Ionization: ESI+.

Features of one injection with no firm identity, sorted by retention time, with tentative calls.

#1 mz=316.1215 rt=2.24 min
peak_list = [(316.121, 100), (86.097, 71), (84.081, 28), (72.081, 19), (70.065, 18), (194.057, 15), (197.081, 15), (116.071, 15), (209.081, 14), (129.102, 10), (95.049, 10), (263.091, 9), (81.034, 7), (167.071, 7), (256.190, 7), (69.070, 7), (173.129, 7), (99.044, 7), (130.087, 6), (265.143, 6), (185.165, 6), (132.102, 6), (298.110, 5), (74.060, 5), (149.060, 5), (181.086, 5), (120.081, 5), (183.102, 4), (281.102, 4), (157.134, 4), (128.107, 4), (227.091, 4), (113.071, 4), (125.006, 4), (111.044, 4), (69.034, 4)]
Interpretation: Low-mass fragments fit 132.102 C6H14NO2+, 130.087 C6H12NO2+, 128.107 C7H14NO+, 120.081 C8H10N+, 116.071 C5H10NO2+, 113.071 C5H9N2O+, 111.044 C6H7O2+, 99.044 C5H7O2+, 95.049 C6H7O+, 86.097 C5H12N+, 84.081 C5H10N+, 81.034 C5H5O+, 74.060 C3H8NO+, 72.081 C4H10N+, 70.065 C4H8N+, 69.070 C5H9+, 69.034 C4H5O+. Often a marker: 86.097 (leucine or isoleucine immonium), 84.081 (lysine or pipecolate immonium), 70.065 (proline immonium); isomers are possible. Formula candidates: C14H22NO5S+ (77% of fragment height). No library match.

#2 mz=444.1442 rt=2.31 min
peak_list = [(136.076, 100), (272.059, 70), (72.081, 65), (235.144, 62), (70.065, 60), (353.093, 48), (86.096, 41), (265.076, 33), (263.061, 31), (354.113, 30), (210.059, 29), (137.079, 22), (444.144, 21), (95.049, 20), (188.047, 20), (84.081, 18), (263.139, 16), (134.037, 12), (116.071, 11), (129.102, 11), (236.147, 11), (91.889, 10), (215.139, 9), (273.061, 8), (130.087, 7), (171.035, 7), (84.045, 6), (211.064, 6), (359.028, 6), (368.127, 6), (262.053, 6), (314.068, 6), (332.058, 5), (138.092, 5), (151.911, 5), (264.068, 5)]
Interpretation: Low-mass fragments fit 138.092 C8H12NO+, 136.076 C8H10NO+, 130.087 C6H12NO2+, 129.102 C6H13N2O+, 116.071 C5H10NO2+, 95.049 C6H7O+, 86.096 C5H12N+, 84.081 C5H10N+, 84.045 C4H6NO+, 72.081 C4H10N+, 70.065 C4H8N+. Often a marker: 136.076 (tyrosine immonium), 86.096 (leucine or isoleucine immonium), 84.081 (lysine or pipecolate immonium); isomers are possible. Formula candidates: C18H26N3O8S+ (100% of fragment height). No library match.

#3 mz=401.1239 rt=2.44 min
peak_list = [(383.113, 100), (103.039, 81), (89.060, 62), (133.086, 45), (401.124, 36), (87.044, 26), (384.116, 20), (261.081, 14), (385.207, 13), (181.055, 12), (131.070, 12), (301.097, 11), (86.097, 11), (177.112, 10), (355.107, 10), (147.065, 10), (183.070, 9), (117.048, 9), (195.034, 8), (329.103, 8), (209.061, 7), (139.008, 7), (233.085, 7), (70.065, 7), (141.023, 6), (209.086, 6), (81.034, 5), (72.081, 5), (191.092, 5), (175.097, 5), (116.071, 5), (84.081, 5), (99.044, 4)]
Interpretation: Losses from the precursor: H2O to 383.113. Low-mass fragments fit 147.065 C6H11O4+, 133.086 C6H13O3+, 131.070 C6H11O3+, 116.071 C5H10NO2+, 103.039 C4H7O3+, 89.060 C4H9O2+, 87.044 C4H7O2+, 86.097 C5H12N+, 81.034 C5H5O+, 72.081 C4H10N+, 70.065 C4H8N+. Often a marker: 133.086 (polyethylene glycol unit), 89.060 (polyethylene glycol unit); isomers are possible. Formula: undetermined. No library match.

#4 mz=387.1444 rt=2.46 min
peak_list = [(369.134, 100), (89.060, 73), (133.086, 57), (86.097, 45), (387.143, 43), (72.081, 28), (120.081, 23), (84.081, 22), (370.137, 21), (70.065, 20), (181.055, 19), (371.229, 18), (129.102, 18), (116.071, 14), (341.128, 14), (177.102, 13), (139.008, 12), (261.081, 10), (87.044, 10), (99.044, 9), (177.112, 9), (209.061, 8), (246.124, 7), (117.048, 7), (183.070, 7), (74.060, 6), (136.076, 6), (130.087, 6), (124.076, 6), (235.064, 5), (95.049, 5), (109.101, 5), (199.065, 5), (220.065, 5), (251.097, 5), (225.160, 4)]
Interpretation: Losses from the precursor: H2O to 369.134. Low-mass fragments fit 136.076 C8H10NO+, 133.086 C6H13O3+, 130.087 C6H12NO2+, 129.102 C6H13N2O+, 124.076 C7H10NO+, 120.081 C8H10N+, 116.071 C5H10NO2+, 99.044 C5H7O2+, 89.060 C4H9O2+, 87.044 C4H7O2+, 86.097 C5H12N+, 84.081 C5H10N+, 74.060 C3H8NO+, 72.081 C4H10N+, 70.065 C4H8N+. Often a marker: 133.086 (polyethylene glycol unit), 120.081 (phenylalanine immonium), 89.060 (polyethylene glycol unit); isomers are possible. Formula candidates: C14H23N6O5S+ (91% of fragment height). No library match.

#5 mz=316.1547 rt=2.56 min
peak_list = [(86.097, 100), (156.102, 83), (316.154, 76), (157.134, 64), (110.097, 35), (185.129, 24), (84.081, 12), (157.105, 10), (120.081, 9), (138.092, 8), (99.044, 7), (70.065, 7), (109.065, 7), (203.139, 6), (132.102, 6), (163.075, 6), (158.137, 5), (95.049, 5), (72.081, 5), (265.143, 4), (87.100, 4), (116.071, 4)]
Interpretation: Low-mass fragments fit 157.134 C8H17N2O+, 156.102 C8H14NO2+, 138.092 C8H12NO+, 132.102 C6H14NO2+, 120.081 C8H10N+, 110.097 C7H12N+, 109.065 C7H9O+, 99.044 C5H7O2+, 95.049 C6H7O+, 86.097 C5H12N+, 84.081 C5H10N+, 70.065 C4H8N+. Often a marker: 86.097 (leucine or isoleucine immonium); isomers are possible. Formula: undetermined. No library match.

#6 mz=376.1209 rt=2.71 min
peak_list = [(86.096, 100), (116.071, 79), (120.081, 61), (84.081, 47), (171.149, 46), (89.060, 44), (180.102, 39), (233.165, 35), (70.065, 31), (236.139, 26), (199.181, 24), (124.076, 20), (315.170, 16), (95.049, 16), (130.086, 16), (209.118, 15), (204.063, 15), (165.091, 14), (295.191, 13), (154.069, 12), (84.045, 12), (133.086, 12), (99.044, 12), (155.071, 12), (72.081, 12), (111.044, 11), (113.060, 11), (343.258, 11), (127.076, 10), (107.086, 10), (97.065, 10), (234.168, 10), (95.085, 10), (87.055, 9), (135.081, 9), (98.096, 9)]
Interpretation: Low-mass fragments fit 171.149 C9H19N2O+, 155.071 C8H11O3+, 135.081 C9H11O+, 133.086 C6H13O3+, 130.086 C6H12NO2+, 127.076 C7H11O2+, 124.076 C7H10NO+, 120.081 C8H10N+, 116.071 C5H10NO2+, 113.060 C6H9O2+, 111.044 C6H7O2+, 107.086 C8H11+, 99.044 C5H7O2+, 98.096 C6H12N+, 97.065 C6H9O+, 95.085 C7H11+, 95.049 C6H7O+, 89.060 C4H9O2+, 87.055 C3H7N2O+, 86.096 C5H12N+, 84.081 C5H10N+, 84.045 C4H6NO+, 72.081 C4H10N+, 70.065 C4H8N+. Often a marker: 120.081 (phenylalanine immonium), 89.060 (polyethylene glycol unit), 86.096 (leucine or isoleucine immonium); isomers are possible. Formula: undetermined. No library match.

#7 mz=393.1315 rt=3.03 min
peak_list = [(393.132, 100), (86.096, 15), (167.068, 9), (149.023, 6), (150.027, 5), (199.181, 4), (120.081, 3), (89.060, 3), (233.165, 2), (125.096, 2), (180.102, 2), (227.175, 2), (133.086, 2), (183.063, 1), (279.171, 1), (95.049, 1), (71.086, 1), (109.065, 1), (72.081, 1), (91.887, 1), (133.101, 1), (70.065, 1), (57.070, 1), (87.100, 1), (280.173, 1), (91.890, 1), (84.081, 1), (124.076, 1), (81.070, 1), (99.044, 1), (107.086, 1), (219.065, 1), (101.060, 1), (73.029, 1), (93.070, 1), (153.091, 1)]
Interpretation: [M+Na]+ of C14H22N6O4S; a weak lead is CCCSc1nc(N)c2nnn(C3CC(OCCO)C(O)C3O)c2n1 or something close to it. This ion alone may not settle the call.
Peak formulas, by exact mass: 393.132 C14H22N6NaO4S+ precursor | 180.102 C10H14NO2+ | 133.101 C10H13+ | 125.096 C8H13O+ | 124.076 C7H10NO+ | 120.081 C8H10N+ | 109.065 C7H9O+ | 107.086 C8H11+ | 101.060 C5H9O2+ | 99.044 C5H7O2+ | 95.049 C6H7O+ | 93.070 C7H9+ | 86.096 C5H12N+ | 84.081 C5H10N+ | 81.070 C6H9+ | 73.029 C3H5O2+ | 72.081 C4H10N+ | 71.086 C5H11+ | 70.065 C4H8N+ | 57.070 C4H9+

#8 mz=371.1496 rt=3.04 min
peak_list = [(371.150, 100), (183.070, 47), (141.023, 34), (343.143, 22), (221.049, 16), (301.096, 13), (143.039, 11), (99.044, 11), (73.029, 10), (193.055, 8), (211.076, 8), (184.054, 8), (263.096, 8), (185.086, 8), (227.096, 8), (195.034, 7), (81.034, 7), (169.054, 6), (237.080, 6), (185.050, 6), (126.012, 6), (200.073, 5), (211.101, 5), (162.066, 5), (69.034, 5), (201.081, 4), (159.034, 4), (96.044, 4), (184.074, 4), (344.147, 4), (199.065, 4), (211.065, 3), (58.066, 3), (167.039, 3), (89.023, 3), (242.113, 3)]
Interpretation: [M+H]+ of C14H22N6O4S; a weak lead is CCCSc1nc(N)c2nnn(C3CC(OCCO)C(O)C3O)c2n1 or something close to it.
Candidates for C14H22N6O4S [M+H]+, with the chance of each: CCCSc1nc(N)c2nnn(C3CC(OCCO)C(O)C3O)c2n1 (0.41) | none of these (0.59)
Peak formulas, by exact mass: 371.150 C14H23N6O4S+ precursor | 301.096 C11H17N4O4S+ (loss of C3H6N2) | 263.096 C12H15N4OS+ | 242.113 C10H16N3O4+ | 237.080 C10H13N4OS+ | 227.096 C9H15N4OS+ | 221.049 C9H9N4OS+ | 211.101 C9H15N4S+ | 211.076 C7H11N6S+ | 211.065 C8H11N4OS+ | 201.081 C7H13N4OS+ | 200.073 C7H12N4OS+• | 199.065 C7H11N4OS+ | 195.034 C7H7N4OS+ | 193.055 C8H9N4S+ | 185.086 C7H13N4S+ | 185.050 C6H9N4OS+ | 184.054 C7H10N3OS+ | 183.070 C7H11N4S+ | 169.054 C6H9N4S+ | 167.039 C6H7N4S+ | 162.066 C8H8N3O+ | 159.034 C4H7N4OS+ | 143.039 C4H7N4S+ | 141.023 C4H5N4S+ | 126.012 C4H4N3S+ | 99.044 C5H7O2+ | 96.044 C5H6NO+ | 89.023 C3H5O3+ | 81.034 C5H5O+ | 73.029 C3H5O2+ | 69.034 C4H5O+ | 58.066 C3H8N+

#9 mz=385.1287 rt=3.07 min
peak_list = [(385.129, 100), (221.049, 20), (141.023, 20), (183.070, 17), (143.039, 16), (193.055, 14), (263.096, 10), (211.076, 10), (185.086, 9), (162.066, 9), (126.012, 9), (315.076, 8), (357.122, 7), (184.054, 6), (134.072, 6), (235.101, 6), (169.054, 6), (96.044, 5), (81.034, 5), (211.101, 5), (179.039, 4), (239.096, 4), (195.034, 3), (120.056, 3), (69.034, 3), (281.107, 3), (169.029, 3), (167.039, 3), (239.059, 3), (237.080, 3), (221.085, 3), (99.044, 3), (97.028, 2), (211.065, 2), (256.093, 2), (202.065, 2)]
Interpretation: C14H21N6O5S+; most likely C14H20N6O5S as [M+H]+. No structure assigned.
Candidates for C14H20N6O5S [M+H]+, with the chance of each: CCCSc1nc(N)c2nnn(C3CC(OCC(=O)O)C(O)C3O)c2n1 (in silico) (0.18) | none of these (0.82)
Peak formulas, by exact mass: 385.129 C14H21N6O5S+ precursor | 315.076 C11H15N4O5S+ (loss of C3H6N2) | 281.107 C12H17N4O2S+ | 256.093 C10H14N3O5+ | 239.096 C10H15N4OS+ | 239.059 C9H11N4O2S+ | 221.085 C10H13N4S+ | 221.049 C9H9N4OS+ | 211.101 C9H15N4S+ | 211.065 C8H11N4OS+ | 202.065 C7H12N3O2S+ | 195.034 C7H7N4OS+ | 193.055 C8H9N4S+ | 185.086 C7H13N4S+ | 184.054 C7H10N3OS+ | 183.070 C7H11N4S+ | 179.039 C7H7N4S+ | 169.054 C6H9N4S+ | 167.039 C6H7N4S+ | 162.066 C8H8N3O+ | 143.039 C4H7N4S+ | 141.023 C4H5N4S+ | 134.072 C7H8N3+ | 126.012 C4H4N3S+ | 120.056 C6H6N3+ | 99.044 C5H7O2+ | 97.028 C5H5O2+ | 96.044 C5H6NO+ | 81.034 C5H5O+ | 69.034 C4H5O+

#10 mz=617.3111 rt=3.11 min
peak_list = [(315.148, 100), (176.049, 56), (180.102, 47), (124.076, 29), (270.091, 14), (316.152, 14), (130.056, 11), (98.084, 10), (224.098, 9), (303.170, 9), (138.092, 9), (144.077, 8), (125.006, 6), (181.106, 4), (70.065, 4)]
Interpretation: Low-mass fragments fit 144.077 C5H10N3O2+, 138.092 C8H12NO+, 124.076 C7H10NO+. Formula: undetermined. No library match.

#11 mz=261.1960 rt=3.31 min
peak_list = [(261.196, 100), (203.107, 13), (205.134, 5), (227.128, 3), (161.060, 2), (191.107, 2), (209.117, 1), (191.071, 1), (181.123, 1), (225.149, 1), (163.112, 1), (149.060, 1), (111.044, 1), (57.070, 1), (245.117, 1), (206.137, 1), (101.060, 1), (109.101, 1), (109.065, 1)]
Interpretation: Best ion formula, uncertain: C16H25N2O+.

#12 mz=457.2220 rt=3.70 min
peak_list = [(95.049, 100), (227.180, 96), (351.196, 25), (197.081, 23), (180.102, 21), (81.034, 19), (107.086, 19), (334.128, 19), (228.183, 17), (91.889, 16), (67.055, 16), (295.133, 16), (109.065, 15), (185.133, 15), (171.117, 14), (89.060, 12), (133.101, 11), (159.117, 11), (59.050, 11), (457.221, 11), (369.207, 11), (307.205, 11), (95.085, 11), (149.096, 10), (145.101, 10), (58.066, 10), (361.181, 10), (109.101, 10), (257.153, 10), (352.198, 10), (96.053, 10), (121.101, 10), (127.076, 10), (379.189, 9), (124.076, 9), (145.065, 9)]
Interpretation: Best ion formula, uncertain: C26H33O7+.
Peak formulas, by exact mass: 457.221 C26H33O7+ precursor | 379.189 C24H27O4+ (loss of C2H6O3) | 369.207 C23H29O4+ (loss of C3H4O3) | 361.181 C24H25O3+ (loss of C2H8O4) | 351.196 C23H27O3+ | 295.133 C19H19O3+ | 257.153 C17H21O2+ | 227.180 C17H23+ | 197.081 C10H13O4+ | 185.133 C14H17+ | 171.117 C13H15+ | 159.117 C12H15+ | 149.096 C10H13O+ | 145.101 C11H13+ | 145.065 C10H9O+ | 133.101 C10H13+ | 127.076 C7H11O2+ | 121.101 C9H13+ | 109.101 C8H13+ | 109.065 C7H9O+ | 107.086 C8H11+ | 95.085 C7H11+ | 95.049 C6H7O+ | 81.034 C5H5O+ | 67.055 C5H7+ | 59.050 C3H7O+

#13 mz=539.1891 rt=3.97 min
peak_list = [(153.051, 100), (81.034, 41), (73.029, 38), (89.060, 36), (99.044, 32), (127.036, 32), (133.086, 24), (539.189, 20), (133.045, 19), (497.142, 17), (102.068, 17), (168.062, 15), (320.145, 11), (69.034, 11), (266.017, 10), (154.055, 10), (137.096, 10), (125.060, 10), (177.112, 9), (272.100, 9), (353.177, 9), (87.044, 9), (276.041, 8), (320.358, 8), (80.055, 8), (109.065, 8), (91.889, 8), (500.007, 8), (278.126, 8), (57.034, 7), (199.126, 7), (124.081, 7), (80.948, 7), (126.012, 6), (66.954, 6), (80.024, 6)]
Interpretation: C23H29F2N6O5S+; most likely C23H28F2N6O5S as [M+H]+. No structure assigned.
Candidates for C23H28F2N6O5S [M+H]+, with the chance of each: CCCS(=O)c1nc(NC2CC2c2ccc(F)c(F)c2)c2nnn(C3CC(OCCO)C(O)C3O)c2n1 (0.44) | OCCCSc1nc(NC2CC2c2ccc(F)c(F)c2)c2nnn(C3CC(OCCO)C(O)C3O)c2n1 (0.12) | CC(O)CSc1nc(NC2CC2c2ccc(F)c(F)c2)c2nnn(C3CC(OCCO)C(O)C3O)c2n1 (0.03) | none of these (0.41)
Peak formulas, by exact mass: 539.189 C23H29F2N6O5S+ precursor | 497.142 C20H23F2N6O5S+ (loss of C3H6) | 199.126 C7H17F2N2O2+ | 133.045 C9H6F+ | 125.060 C7H9O2+ | 109.065 C7H9O+ | 99.044 C5H7O2+ | 87.044 C4H7O2+ | 81.034 C5H5O+ | 80.024 C3H2N3+ | 73.029 C3H5O2+ | 69.034 C4H5O+ | 57.034 C3H5O+

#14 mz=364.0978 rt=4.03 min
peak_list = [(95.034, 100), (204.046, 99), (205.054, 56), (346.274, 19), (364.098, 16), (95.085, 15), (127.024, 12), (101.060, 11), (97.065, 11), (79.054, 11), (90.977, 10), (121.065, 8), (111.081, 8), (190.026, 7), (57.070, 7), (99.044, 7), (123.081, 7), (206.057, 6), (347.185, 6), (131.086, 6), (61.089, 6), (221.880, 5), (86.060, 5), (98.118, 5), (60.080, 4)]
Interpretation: Low-mass fragments fit 131.086 C10H11+, 123.081 C8H11O+, 121.065 C8H9O+, 111.081 C7H11O+, 101.060 C5H9O2+, 99.044 C5H7O2+, 97.065 C6H9O+, 95.085 C7H11+, 86.060 C4H8NO+, 79.054 C6H7+, 57.070 C4H9+. Formula candidates: C21H15FNO4+ (80% of fragment height). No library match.

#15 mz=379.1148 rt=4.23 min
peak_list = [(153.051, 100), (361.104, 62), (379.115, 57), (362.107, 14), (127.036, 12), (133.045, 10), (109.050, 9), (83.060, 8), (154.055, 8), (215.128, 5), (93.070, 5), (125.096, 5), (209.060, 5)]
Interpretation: Losses from the precursor: H2O to 361.104. Low-mass fragments fit 93.070 C7H9+, 83.060 C4H7N2+. Formula: undetermined. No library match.
